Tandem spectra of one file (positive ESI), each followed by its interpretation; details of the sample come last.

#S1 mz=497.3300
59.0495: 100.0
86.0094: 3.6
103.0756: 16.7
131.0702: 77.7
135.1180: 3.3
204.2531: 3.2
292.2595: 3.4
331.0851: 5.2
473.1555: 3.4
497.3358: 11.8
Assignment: Likely formula C24H48O10 ([M+H]+, ion C24H49O10+). (p = 0.82). Observed at 279 s.
Ranked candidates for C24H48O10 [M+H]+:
- CC(O)COC(C)COC(C)COC(C)COC(C)COC(C)COC(C)COC(C)C(=O)O (in silico): 0.18
- CC(O)COC(C)COC(C)COC(C)C(=O)OC(C)COC(C)COC(C)COC(C)CO: 0.05
- CC(O)COC(C)COC(C)COC(C)COC(C)COC(C)COC(C)COCCC(=O)O: 0.04
- not listed: 0.73
Peak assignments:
- m/z 59.0495 C3H7O+
- m/z 103.0756 C5H11O2+
- m/z 131.0702 C6H11O3+
- m/z 497.3358 C24H49O10+ precursor

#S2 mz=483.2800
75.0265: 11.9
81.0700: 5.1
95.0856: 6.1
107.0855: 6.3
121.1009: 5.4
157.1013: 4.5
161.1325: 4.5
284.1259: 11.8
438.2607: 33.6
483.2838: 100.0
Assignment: Ion formula probably C26H40N2NaO5+. Another ion of the same compound would help confirm this. (p = 0.54). Observed at 283 s.
Peak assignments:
- m/z 81.0700 C6H9+
- m/z 95.0856 C7H11+
- m/z 107.0855 C8H11+
- m/z 121.1009 C9H13+
- m/z 157.1013 C12H13+
- m/z 161.1325 C12H17+
- m/z 284.1259 C15H19NNaO3+
- m/z 438.2607 C25H37NNaO4+
- m/z 483.2838 C26H40N2NaO5+ precursor

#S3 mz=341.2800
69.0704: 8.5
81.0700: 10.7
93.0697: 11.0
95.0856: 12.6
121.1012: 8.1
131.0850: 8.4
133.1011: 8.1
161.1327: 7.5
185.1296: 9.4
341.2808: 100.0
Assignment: Ion formula probably C19H37N2O3+. This scan alone may not settle the call. (p = 0.85). Observed at 288 s.
Peak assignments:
- m/z 69.0704 C5H9+
- m/z 81.0700 C6H9+
- m/z 93.0697 C7H9+
- m/z 95.0856 C7H11+
- m/z 121.1012 C9H13+
- m/z 131.0850 C10H11+
- m/z 133.1011 C10H13+
- m/z 161.1327 C12H17+
- m/z 341.2808 C19H37N2O3+ precursor

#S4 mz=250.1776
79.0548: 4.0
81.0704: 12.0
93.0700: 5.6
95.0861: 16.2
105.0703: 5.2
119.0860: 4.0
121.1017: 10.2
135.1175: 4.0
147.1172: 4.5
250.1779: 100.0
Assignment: Likely formula C13H25NO2 ([M+Na]+, ion C13H25NNaO2+). Another ion of the same compound would help confirm this. (p = 0.80). Observed at 285 s.
Peak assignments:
- m/z 79.0548 C6H7+
- m/z 81.0704 C6H9+
- m/z 93.0700 C7H9+
- m/z 95.0861 C7H11+
- m/z 105.0703 C8H9+
- m/z 119.0860 C9H11+
- m/z 121.1017 C9H13+
- m/z 135.1175 C10H15+
- m/z 147.1172 C11H15+
- m/z 250.1779 C13H25NNaO2+ precursor

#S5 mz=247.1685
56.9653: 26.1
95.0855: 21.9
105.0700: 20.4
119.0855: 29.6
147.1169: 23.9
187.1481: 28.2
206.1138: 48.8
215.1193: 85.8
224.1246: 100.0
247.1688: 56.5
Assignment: The ion is C16H23O2+. Observed at 283 s.

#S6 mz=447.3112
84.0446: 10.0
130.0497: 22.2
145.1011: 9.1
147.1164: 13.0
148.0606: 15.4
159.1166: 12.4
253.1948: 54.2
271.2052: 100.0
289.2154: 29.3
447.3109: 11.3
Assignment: Likely formula C27H42O5 ([M+H]+, ion C27H43O5+). (p = 0.87). Observed at 295 s.
Peak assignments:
- m/z 145.1011 C11H13+
- m/z 147.1164 C11H15+
- m/z 159.1166 C12H15+
- m/z 253.1948 C19H25+
- m/z 271.2052 C19H27O+
- m/z 289.2154 C19H29O2+
- m/z 447.3109 C27H43O5+ precursor

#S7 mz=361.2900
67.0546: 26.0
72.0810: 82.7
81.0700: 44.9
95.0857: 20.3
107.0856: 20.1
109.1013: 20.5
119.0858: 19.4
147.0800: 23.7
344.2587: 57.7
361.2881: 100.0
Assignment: Low-mass fragments fit 119.0858 C9H11+, 109.1013 C8H13+, 107.0856 C8H11+, 95.0857 C7H11+, 81.0700 C6H9+, 72.0810 C4H10N+, 67.0546 C5H7+. Formula: undetermined. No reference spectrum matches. Observed at 277 s.

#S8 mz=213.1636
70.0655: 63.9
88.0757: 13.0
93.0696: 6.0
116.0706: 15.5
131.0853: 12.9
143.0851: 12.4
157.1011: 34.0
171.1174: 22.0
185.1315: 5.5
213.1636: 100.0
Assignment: Neutral losses: C3H6 to 171.1174, C4H8 to 157.1011. Low-mass fragments fit 171.1174 C13H15+, 157.1011 C12H13+, 143.0851 C11H11+, 131.0853 C10H11+, 93.0696 C7H9+. Formula: undetermined. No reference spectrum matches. Observed at 277 s.

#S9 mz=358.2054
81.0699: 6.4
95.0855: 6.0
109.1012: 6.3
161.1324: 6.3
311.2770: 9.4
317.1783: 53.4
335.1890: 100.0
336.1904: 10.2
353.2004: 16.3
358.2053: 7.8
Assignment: Low-mass fragments fit 161.1324 C12H17+, 109.1012 C8H13+, 95.0855 C7H11+, 81.0699 C6H9+. Formula: undetermined. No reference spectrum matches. Observed at 287 s.

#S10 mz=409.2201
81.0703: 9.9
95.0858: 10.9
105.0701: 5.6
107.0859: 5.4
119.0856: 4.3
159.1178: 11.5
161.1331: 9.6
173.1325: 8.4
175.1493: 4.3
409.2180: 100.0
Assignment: Low-mass fragments fit 173.1325 C13H17+, 161.1331 C12H17+, 119.0856 C9H11+, 107.0859 C8H11+, 105.0701 C8H9+, 95.0858 C7H11+, 81.0703 C6H9+. Formula: undetermined. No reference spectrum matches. Observed at 278 s.

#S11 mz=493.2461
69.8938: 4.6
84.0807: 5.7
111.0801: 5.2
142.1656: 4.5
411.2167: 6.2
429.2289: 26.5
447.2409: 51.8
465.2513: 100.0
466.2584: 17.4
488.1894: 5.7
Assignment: Neutral losses: CO to 465.2513, CH2O2 to 447.2409, CH2O2 + H2O to 429.2289. Low-mass fragments fit 84.0807 C5H10N+. Formula candidates: C26H38ClN2O5+, score 0.29. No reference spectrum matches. Observed at 276 s.

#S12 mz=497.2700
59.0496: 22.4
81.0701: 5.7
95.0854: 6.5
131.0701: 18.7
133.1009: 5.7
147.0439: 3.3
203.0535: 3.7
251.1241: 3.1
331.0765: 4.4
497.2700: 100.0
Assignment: Ion formula probably C24H42NaO9+. This scan alone may not settle the call. (p = 0.69). Observed at 281 s.
Peak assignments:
- m/z 59.0496 C3H7O+
- m/z 81.0701 C6H9+
- m/z 95.0854 C7H11+
- m/z 131.0701 C6H11O3+
- m/z 133.1009 C10H13+
- m/z 147.0439 C9H7O2+
- m/z 203.0535 C6H12NaO6+
- m/z 497.2700 C24H42NaO9+ precursor

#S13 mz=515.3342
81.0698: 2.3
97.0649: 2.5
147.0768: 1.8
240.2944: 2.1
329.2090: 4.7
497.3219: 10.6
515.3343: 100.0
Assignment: Ion formula probably C29H48NaO6+. (p = 0.71). Observed at 291 s.
Peak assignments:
- m/z 81.0698 C6H9+
- m/z 97.0649 C6H9O+
- m/z 329.2090 C19H30NaO3+
- m/z 497.3219 C29H46NaO5+
- m/z 515.3343 C29H48NaO6+ precursor

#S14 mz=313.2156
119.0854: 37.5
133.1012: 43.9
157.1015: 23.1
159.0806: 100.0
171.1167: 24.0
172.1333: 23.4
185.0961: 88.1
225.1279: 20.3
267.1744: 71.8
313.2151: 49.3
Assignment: Ion formula probably C21H29O2+. (p = 0.86). Observed at 276 s.
Peak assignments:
- m/z 119.0854 C9H11+
- m/z 133.1012 C10H13+
- m/z 157.1015 C12H13+
- m/z 159.0806 C11H11O+
- m/z 171.1167 C13H15+
- m/z 185.0961 C13H13O+
- m/z 225.1279 C16H17O+
- m/z 267.1744 C19H23O+
- m/z 313.2151 C21H29O2+ precursor

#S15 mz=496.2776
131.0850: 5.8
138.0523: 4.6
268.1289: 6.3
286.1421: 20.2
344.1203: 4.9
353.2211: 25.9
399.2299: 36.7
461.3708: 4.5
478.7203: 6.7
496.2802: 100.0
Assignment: Likely formula C26H39N3O5 ([M+Na]+, ion C26H39N3NaO5+). Likely class: Carboxylic acids and derivatives. Another ion of the same compound would help confirm this. (p = 0.83). Observed at 294 s.
Peak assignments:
- m/z 131.0850 C10H11+
- m/z 138.0523 C5H9NNaO2+
- m/z 268.1289 C12H18N3O4+
- m/z 286.1421 C15H21NNaO3+
- m/z 344.1203 C15H19N3NaO5+
- m/z 496.2802 C26H39N3NaO5+ precursor

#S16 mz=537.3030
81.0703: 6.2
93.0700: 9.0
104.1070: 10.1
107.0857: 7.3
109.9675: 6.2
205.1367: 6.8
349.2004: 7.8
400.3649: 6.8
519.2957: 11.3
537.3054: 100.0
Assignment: Likely formula C28H42N4O5 ([M+Na]+, ion C28H42N4NaO5+). Another ion of the same compound would help confirm this. (p = 0.72). Observed at 282 s.
Peak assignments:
- m/z 81.0703 C6H9+
- m/z 93.0700 C7H9+
- m/z 104.1070 C5H14NO+
- m/z 107.0857 C8H11+
- m/z 519.2957 C28H40N4NaO4+
- m/z 537.3054 C28H42N4NaO5+ precursor

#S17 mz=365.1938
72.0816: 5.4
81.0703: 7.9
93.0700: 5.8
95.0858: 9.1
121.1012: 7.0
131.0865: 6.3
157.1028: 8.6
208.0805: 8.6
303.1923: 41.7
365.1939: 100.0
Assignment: Ion formula probably C20H29O6+. This scan alone may not settle the call. Observed at 285 s.

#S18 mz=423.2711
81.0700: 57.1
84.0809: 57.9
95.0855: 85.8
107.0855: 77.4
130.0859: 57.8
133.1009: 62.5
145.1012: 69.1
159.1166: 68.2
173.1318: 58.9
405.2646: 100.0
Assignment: Low-mass fragments fit 173.1318 C13H17+, 159.1166 C12H15+, 145.1012 C11H13+, 133.1009 C10H13+, 130.0859 C6H12NO2+, 107.0855 C8H11+, 95.0855 C7H11+, 84.0809 C5H10N+, 81.0700 C6H9+. Often a marker: 84.0809 (lysine or pipecolate immonium); isomers are possible. Formula: undetermined. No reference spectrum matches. Observed at 293 s.

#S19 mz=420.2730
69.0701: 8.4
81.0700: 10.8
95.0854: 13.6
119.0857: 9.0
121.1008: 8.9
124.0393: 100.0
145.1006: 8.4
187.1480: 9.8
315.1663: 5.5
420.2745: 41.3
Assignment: Formula candidates: C24H38NO5+, score 0.66. If C24H38NO5+: peaks explained: 187.1480 C14H19+, 145.1006 C11H13+, 121.1008 C9H13+, 119.0857 C9H11+, 95.0854 C7H11+, 81.0700 C6H9+, 69.0701 C5H9+. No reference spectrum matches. Observed at 274 s.

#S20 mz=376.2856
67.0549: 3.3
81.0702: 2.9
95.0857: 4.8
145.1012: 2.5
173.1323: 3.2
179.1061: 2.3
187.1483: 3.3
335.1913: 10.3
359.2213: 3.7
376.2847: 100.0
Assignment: Ion formula probably C23H38NO3+. This scan alone may not settle the call. (p = 0.84). Observed at 293 s.
Peak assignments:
- m/z 67.0549 C5H7+
- m/z 81.0702 C6H9+
- m/z 95.0857 C7H11+
- m/z 145.1012 C11H13+
- m/z 173.1323 C13H17+
- m/z 179.1061 C11H15O2+
- m/z 187.1483 C14H19+
- m/z 376.2847 C23H38NO3+ precursor

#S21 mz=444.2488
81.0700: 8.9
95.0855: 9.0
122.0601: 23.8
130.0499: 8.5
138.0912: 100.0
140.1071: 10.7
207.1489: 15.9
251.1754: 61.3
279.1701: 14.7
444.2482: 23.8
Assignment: Formula candidates: C24H34N3O5+, score 0.75. Top candidate: [M+H]+ of C24H33N3O5. If C24H34N3O5+: main product ions: 279.1701 C15H23N2O3+, 251.1754 C14H23N2O2+, 207.1489 C12H19N2O+, 140.1071 C8H14NO+, 138.0912 C8H12NO+, 130.0499 C5H8NO3+, 122.0601 C7H8NO+, 95.0855 C7H11+, 81.0700 C6H9+. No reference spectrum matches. Observed at 284 s.

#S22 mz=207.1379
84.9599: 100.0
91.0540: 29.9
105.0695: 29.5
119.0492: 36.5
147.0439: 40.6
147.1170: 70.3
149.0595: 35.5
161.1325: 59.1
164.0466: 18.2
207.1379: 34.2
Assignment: The ion is C13H19O2+. (p = 0.99). Observed at 277 s.
Peak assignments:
- m/z 91.0540 C7H7+
- m/z 105.0695 C8H9+
- m/z 119.0492 C8H7O+
- m/z 147.1170 C11H15+
- m/z 149.0595 C9H9O2+
- m/z 161.1325 C12H17+
- m/z 207.1379 C13H19O2+ precursor

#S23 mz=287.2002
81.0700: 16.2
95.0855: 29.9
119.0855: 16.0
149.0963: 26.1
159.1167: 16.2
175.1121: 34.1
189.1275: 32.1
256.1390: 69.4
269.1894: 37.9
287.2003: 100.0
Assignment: Ion formula probably C19H27O2+. (p = 0.81). Observed at 288 s.
Ranked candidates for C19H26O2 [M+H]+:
- C=C1C2=CCC(C)C1(C)CCC(C)=CCCC1OC1C2=O: 0.06
- CC12CCC3C(CC=C4CC(O)CCC43C)C1=CCC2=O: 0.05
- not listed: 0.89
Peak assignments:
- m/z 81.0700 C6H9+
- m/z 95.0855 C7H11+
- m/z 119.0855 C9H11+
- m/z 149.0963 C10H13O+
- m/z 159.1167 C12H15+
- m/z 175.1121 C12H15O+
- m/z 189.1275 C13H17O+
- m/z 269.1894 C19H25O+
- m/z 287.2003 C19H27O2+ precursor

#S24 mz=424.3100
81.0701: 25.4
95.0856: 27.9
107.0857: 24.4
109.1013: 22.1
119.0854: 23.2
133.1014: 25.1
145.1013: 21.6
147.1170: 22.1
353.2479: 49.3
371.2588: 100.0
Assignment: Low-mass fragments fit 147.1170 C11H15+, 145.1013 C11H13+, 133.1014 C10H13+, 119.0854 C9H11+, 109.1013 C8H13+, 107.0857 C8H11+, 95.0856 C7H11+, 81.0701 C6H9+. Formula: undetermined. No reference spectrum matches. Observed at 289 s.

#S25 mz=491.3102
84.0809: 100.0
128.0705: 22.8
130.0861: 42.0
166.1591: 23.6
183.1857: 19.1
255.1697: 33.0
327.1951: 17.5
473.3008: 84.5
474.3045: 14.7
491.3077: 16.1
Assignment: Ion formula probably C27H43N2O6+. (p = 0.77). Observed at 278 s.
Peak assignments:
- m/z 84.0809 C5H10N+
- m/z 128.0705 C6H10NO2+
- m/z 130.0861 C6H12NO2+
- m/z 166.1591 C11H20N+
- m/z 183.1857 C11H23N2+
- m/z 255.1697 C13H23N2O3+
- m/z 327.1951 C21H27O3+
- m/z 473.3008 C27H41N2O5+
- m/z 491.3077 C27H43N2O6+ precursor

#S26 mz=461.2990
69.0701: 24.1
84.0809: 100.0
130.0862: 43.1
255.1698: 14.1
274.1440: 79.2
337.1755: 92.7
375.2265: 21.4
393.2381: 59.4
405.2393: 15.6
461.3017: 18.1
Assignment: Likely formula C26H40N2O5 ([M+H]+, ion C26H41N2O5+). (p = 0.87). Observed at 282 s.
Peak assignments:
- m/z 69.0701 C5H9+
- m/z 84.0809 C5H10N+
- m/z 130.0862 C6H12NO2+
- m/z 255.1698 C13H23N2O3+
- m/z 274.1440 C16H20NO3+
- m/z 337.1755 C17H25N2O5+
- m/z 375.2265 C21H31N2O4+
- m/z 393.2381 C21H33N2O5+
- m/z 405.2393 C22H33N2O5+
- m/z 461.3017 C26H41N2O5+ precursor

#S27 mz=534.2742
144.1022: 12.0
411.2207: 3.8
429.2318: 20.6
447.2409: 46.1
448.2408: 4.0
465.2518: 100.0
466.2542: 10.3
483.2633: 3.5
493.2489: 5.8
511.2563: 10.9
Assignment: Low-mass fragments fit 144.1022 C7H14NO2+. Formula: undetermined. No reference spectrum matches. Observed at 281 s.

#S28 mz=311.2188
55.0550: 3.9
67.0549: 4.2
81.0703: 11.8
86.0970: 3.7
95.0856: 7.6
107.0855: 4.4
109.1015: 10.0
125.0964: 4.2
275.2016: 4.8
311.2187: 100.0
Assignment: Low-mass fragments fit 109.1015 C8H13+, 107.0855 C8H11+, 95.0856 C7H11+, 86.0970 C5H12N+, 81.0703 C6H9+, 67.0549 C5H7+. Often a marker: 86.0970 (leucine or isoleucine immonium); isomers are possible. Formula: undetermined. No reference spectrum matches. Observed at 274 s.

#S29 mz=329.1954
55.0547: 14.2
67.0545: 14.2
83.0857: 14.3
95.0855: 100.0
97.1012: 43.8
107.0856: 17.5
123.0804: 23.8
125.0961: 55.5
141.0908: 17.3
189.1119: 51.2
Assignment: Likely formula C17H28O6 ([M+H]+, ion C17H29O6+). (p = 0.80). Observed at 289 s.
Peak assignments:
- m/z 55.0547 C4H7+
- m/z 67.0545 C5H7+
- m/z 83.0857 C6H11+
- m/z 95.0855 C7H11+
- m/z 97.1012 C7H13+
- m/z 107.0856 C8H11+
- m/z 123.0804 C8H11O+
- m/z 125.0961 C8H13O+
- m/z 141.0908 C8H13O2+
- m/z 189.1119 C9H17O4+

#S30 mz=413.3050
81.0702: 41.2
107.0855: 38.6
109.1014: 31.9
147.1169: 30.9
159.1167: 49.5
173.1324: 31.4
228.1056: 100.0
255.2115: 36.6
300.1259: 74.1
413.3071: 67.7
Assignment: The ion is C27H41O3+. (p = 0.99). Observed at 276 s.
Ranked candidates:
- Calcipotriol, C=C1C(=CC=C2CCCC3(C)C2CCC3C(C)C=CC(O)C2CC2)CC(O)CC1O as [M+H]+: 0.11
- CC(C=CCC(C)C1CCC2C3C(O)CC4CC(O)CCC4(C)C3CC(O)C12C)C(=O)O as [M+H-2H2O]+: 0.07
- CC(CCC(O)C(C)C(=O)O)C1CCC2C3C(O)C=C4CC(O)CCC4(C)C3CCC12C as [M+H-2H2O]+: 0.04
- not listed: 0.78
Peak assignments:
- m/z 81.0702 C6H9+
- m/z 107.0855 C8H11+
- m/z 109.1014 C8H13+
- m/z 147.1169 C11H15+
- m/z 159.1167 C12H15+
- m/z 173.1324 C13H17+
- m/z 255.2115 C19H27+
- m/z 413.3071 C27H41O3+ precursor

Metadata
Organism: Mus musculus
Acquired on: Q Exactive
Strain: C57BL/6N
Material: stool
Method: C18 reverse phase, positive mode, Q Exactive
Sleep: ad libitum
Latitude and longitude as deposited: 42.06 N, 87.67 W
Treatment: MV
Extract: methanol-water (1:1)
Time: surgery
Data set: ONR Primary - Stool
